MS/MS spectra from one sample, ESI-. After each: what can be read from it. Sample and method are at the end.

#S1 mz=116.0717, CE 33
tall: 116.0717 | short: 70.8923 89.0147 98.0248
Best ion formula, uncertain: C5H10NO2-. Eluted at 352 s.

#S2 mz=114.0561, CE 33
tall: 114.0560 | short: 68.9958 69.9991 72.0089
Ion formula C5H8NO2-; adduct and structure open. Eluted at 352 s.

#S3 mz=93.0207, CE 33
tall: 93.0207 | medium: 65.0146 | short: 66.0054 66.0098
C3HN4-; most likely C3H2N4 as [M-H]-. No structure assigned. Eluted at 353 s.

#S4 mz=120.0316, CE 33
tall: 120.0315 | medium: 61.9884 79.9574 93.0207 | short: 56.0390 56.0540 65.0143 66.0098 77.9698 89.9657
Best ion formula, uncertain: C4H2N5-. Eluted at 353 s.

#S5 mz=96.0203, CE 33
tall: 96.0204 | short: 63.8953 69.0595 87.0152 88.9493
Ion formula C3H2N3O-; adduct and structure open. This scan alone may not settle the call. Eluted at 354 s.

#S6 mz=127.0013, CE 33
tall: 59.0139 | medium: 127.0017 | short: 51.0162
[M+Na-2H]- of C3H6O4, probably Glyceric acid, O=C(O)C(O)CO. Likely class: Organooxygen compounds. Another ion of the same compound would help confirm this. Eluted at 354 s.
Fragment ions: 59.0139: C2H3O2- acetate or sugar cross-ring ion; 127.0017: C3H4NaO4- precursor

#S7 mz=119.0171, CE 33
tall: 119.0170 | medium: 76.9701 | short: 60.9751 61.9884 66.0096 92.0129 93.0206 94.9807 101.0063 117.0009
Likely inorganic or metal-containing ion. This scan alone may not settle the call. Eluted at 355 s.

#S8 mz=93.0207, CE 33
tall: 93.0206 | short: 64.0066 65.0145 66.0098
C3HN4-; most likely C3H2N4 as [M-H]-. No structure assigned. Eluted at 359 s.

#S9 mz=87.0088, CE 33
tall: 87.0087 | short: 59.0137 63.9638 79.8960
C3H3O3-; most likely C3H4O3 as [M-H]-. No structure assigned. Eluted at 360 s.

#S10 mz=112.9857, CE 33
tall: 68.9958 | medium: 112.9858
Tentatively Trifluoroacetic acid, O=C(O)C(F)(F)F or a related isomer (C2HF3O2, [M-H]-). Likely class: Carboxylic acids and derivatives. Eluted at 360 s.
Fragment ions: 68.9958: CF3- loss of CO2; 112.9858: C2F3O2- precursor
Chance of each structure for C2HF3O2 [M-H]-: 49% Trifluoroacetic acid, O=C(O)C(F)(F)F; 51% something else

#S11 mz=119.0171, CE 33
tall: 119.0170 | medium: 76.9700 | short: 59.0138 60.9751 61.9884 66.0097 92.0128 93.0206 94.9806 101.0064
Likely inorganic or metal-containing ion. This scan alone may not settle the call. Eluted at 361 s.

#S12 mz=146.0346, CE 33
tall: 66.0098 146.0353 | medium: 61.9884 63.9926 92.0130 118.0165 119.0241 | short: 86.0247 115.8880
Precursor loses HCN to 119.0241. Small ions: 86.0247 C3H4NO2-. No formula scored well. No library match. Eluted at 362 s.

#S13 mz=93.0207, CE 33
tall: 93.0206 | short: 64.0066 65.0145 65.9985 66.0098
C3HN4-; most likely C3H2N4 as [M-H]-. No structure assigned. Eluted at 364 s.

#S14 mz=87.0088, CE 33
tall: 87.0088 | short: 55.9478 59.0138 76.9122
C3H3O3-; most likely C3H4O3 as [M-H]-. No structure assigned. Eluted at 365 s.
Fragment ions: 59.0138: C2H3O2- loss of CO; 87.0088: C3H3O3- precursor
Chance of each structure for C3H4O3 [M-H]-: 13% Pyruvic acid, CC(=O)C(=O)O; 87% something else

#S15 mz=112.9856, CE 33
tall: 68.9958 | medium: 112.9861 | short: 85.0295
Tentatively Trifluoroacetic acid, O=C(O)C(F)(F)F or a related isomer (C2HF3O2, [M-H]-). Likely class: Carboxylic acids and derivatives. Eluted at 366 s.
Fragment ions: 68.9958: CF3- loss of CO2; 112.9861: C2F3O2- precursor
Chance of each structure for C2HF3O2 [M-H]-: 49% Trifluoroacetic acid, O=C(O)C(F)(F)F; 51% something else

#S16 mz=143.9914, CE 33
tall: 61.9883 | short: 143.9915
Likely salt cluster ion: C2H3NO5Na-. This scan alone may not settle the call. Eluted at 368 s.

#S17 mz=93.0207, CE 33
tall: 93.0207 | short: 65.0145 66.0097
C3HN4-; most likely C3H2N4 as [M-H]-. No structure assigned. Eluted at 370 s.

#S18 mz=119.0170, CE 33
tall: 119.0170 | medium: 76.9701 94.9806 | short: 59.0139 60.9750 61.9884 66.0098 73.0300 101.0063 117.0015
Likely inorganic or metal-containing ion. Eluted at 371 s.

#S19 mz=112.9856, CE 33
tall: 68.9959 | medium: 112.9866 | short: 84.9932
Tentatively Trifluoroacetic acid, O=C(O)C(F)(F)F (C2HF3O2, [M-H]-). Eluted at 371 s.
Fragment ions: 68.9959: CF3- loss of CO2; 112.9866: C2F3O2- precursor
Chance of each structure for C2HF3O2 [M-H]-: 57% Trifluoroacetic acid, O=C(O)C(F)(F)F; 43% something else

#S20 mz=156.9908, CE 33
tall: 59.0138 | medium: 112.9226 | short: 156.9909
Precursor loses H3PO4 to 59.0138. Small ions: 59.0138 C2H3O2-. No formula scored well. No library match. Eluted at 372 s.

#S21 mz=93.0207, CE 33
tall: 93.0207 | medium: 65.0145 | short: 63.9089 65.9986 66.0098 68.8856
C3HN4-; most likely C3H2N4 as [M-H]-. No structure assigned. Eluted at 375 s.

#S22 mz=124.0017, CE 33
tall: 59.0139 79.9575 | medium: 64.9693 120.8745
Likely inorganic or metal-containing ion. Eluted at 376 s.

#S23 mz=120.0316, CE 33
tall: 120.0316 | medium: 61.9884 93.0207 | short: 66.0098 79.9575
Ion formula C4H2N5-; adduct and structure open. Eluted at 377 s.

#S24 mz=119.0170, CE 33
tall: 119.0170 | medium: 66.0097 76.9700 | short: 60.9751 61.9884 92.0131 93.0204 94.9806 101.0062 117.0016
Likely inorganic or metal-containing ion. This scan alone may not settle the call. Eluted at 377 s.

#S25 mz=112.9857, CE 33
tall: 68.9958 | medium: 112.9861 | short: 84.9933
Tentatively Trifluoroacetic acid, O=C(O)C(F)(F)F (C2HF3O2, [M-H]-). Likely class: Carboxylic acids and derivatives. Eluted at 377 s.
Fragment ions: 68.9958: CF3- loss of CO2; 112.9861: C2F3O2- precursor
Chance of each structure for C2HF3O2 [M-H]-: 57% Trifluoroacetic acid, O=C(O)C(F)(F)F; 43% something else

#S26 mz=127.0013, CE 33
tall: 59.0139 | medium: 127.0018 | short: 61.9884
[M+Na-2H]- of C3H6O4, probably Glyceric acid, O=C(O)C(O)CO. Another ion of the same compound would help confirm this. Eluted at 377 s.
Fragment ions: 59.0139: C2H3O2- acetate or sugar cross-ring ion; 127.0018: C3H4NaO4- precursor

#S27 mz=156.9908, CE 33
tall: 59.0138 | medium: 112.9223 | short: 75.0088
Precursor loses H3PO4 to 59.0138. Small ions: 59.0138 C2H3O2-. No formula scored well. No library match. Eluted at 378 s.

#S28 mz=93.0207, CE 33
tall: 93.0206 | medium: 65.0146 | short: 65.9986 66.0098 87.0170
C3HN4-; most likely C3H2N4 as [M-H]-. No structure assigned. Eluted at 381 s.

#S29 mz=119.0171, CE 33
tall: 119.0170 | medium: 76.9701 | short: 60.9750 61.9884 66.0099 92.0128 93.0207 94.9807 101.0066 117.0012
Likely inorganic or metal-containing ion. Eluted at 382 s.

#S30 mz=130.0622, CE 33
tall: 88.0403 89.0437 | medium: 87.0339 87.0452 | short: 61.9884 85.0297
C4H8N3O2-; most likely C4H9N3O2 as [M-H]-. No structure assigned. Eluted at 386 s.

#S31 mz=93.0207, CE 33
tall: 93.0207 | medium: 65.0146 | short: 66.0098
C3HN4-; most likely C3H2N4 as [M-H]-. No structure assigned. Eluted at 387 s.

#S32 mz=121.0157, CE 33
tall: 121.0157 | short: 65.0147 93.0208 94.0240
Best ion formula, uncertain: C4HN4O-. The spectrum may be mixed. Eluted at 387 s.
Fragment ions: 65.0147: C3HN2- loss of CN2O; 121.0157: C4HN4O- precursor

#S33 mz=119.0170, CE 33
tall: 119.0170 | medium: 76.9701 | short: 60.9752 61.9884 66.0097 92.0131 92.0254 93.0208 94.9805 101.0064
Likely inorganic or metal-containing ion. Eluted at 388 s.

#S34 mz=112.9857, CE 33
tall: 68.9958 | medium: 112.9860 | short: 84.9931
Tentatively Trifluoroacetic acid, O=C(O)C(F)(F)F (C2HF3O2, [M-H]-). Likely class: Carboxylic acids and derivatives. Eluted at 388 s.
Fragment ions: 68.9958: CF3- loss of CO2; 112.9860: C2F3O2- precursor
Chance of each structure for C2HF3O2 [M-H]-: 57% Trifluoroacetic acid, O=C(O)C(F)(F)F; 43% something else

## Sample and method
Mass spectrometer: Thermo Orbitrap Exploris 120
Preparation in this study: 25 mg colon homogenized in cold 80% methanol, dried, reconstituted; HILIC (BEH Amide) LC on Orbitrap Exploris 120, negative ESI, m/z 70-1050; pooled QC injected every 10 runs.
Run type: pooled QC
This injection: chromatography: HILIC; ACQUITY UPLC BEH Amide (150 x 2.1 mm, 1.7 μm); material: Colon
Dataset: The colon tissues from TIGARf/f mice,DSS-induced TIGARf/f mice,TIGARf/fVil1-Cre mice and DSS-induced TIGARf/fVil1-Cre mice
